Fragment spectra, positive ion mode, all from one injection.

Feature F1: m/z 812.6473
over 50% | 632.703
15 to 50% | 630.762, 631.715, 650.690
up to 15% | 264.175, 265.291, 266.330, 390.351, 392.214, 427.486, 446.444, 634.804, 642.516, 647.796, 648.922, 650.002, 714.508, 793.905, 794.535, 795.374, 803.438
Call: A weak lead: PE 42:1, C47H92NO8P, [M+H-H2O]+. Estimated probability 0.56. Observed at 64.5 min.
Peaks: m/z 632.703 C44H90N+ | m/z 264.175 C19H22N+

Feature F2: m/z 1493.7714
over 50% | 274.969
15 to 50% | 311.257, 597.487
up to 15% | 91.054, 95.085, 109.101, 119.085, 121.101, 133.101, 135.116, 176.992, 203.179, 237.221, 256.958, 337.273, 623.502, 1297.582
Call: Low-mass fragments fit 119.085 C9H11+, 95.085 C7H11+. Observed at 64.2 min.

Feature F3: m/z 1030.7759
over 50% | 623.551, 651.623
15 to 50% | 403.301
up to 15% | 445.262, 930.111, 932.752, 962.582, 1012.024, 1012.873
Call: Ion formula probably C61H109NO9P+. A better scan would help confirm this. Observed at 64.3 min.

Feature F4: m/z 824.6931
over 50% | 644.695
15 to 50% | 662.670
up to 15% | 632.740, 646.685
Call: The ion is C49H94NO8+. A better scan would help confirm this. Observed at 63.7 min.

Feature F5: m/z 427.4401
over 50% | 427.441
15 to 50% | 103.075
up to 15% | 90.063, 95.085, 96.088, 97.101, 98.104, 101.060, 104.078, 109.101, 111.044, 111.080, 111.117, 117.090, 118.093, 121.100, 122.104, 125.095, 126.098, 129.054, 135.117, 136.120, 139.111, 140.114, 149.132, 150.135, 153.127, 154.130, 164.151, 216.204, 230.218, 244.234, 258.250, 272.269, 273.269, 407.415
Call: Low-mass fragments fit 153.127 C10H17O+, 149.132 C11H17+, 135.117 C10H15+, 129.054 C6H9O3+, 121.100 C9H13+, 111.117 C8H15+, 111.080 C7H11O+, 111.044 C6H7O2+, 109.101 C8H13+, 101.060 C5H9O2+, 97.101 C7H13+, 95.085 C7H11+. Observed at 64.1 min.

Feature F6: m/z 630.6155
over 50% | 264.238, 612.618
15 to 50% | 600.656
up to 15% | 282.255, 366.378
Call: The ion is C42H80NO2+. A better scan would help confirm this. Some main peaks are unassigned, so the spectrum may be mixed. Observed at 63.8 min.

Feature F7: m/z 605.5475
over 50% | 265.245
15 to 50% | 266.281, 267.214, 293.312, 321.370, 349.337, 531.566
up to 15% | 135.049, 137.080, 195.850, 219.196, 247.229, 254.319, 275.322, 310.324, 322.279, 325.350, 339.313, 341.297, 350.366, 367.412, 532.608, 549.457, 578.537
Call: The ion is C39H73O4+. A better scan would help confirm this. Observed at 63.5 min.

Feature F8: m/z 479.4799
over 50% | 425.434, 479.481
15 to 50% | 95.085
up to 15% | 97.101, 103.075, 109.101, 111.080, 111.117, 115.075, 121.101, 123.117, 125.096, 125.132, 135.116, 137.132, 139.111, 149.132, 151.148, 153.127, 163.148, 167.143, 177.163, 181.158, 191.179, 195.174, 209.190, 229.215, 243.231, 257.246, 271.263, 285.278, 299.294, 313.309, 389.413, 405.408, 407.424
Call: Ion formula probably C32H63O2+. Estimated probability 0.58. Observed at 63.8 min.
Peaks: m/z 479.481 precursor | m/z 425.434 C28H57O2+ loss of C4H6 | m/z 407.424 C28H55O+ loss of C4H8O | m/z 405.408 C28H53O+ loss of C4H10O | m/z 181.158 C12H21O+ | m/z 177.163 C13H21+ | m/z 167.143 C11H19O+ | m/z 163.148 C12H19+ | m/z 153.127 C10H17O+ | m/z 149.132 C11H17+ | m/z 139.111 C9H15O+ | m/z 137.132 C10H17+ | m/z 135.116 C10H15+ | m/z 125.132 C9H17+ | m/z 125.096 C8H13O+ | m/z 123.117 C9H15+ | m/z 121.101 C9H13+ | m/z 111.117 C8H15+ | m/z 109.101 C8H13+ | m/z 103.075 C5H11O2+ | m/z 97.101 C7H13+ | m/z 95.085 C7H11+

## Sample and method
Sample origin: Mus musculus
Mass spectrometer: LTQ Orbitrap Velos
Preparation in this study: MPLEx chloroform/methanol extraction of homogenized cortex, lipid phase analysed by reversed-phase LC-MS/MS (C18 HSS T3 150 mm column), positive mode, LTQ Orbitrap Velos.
Sample: time: 2 days; method: LC-MS/MS lipidomics, positive mode, C18 150 mm; strain: C57BL/6J; extract: MPLEx chloroform/methanol, lipid phase; material: brain cortex; treatment: West Nile virus E218A mutant
Study: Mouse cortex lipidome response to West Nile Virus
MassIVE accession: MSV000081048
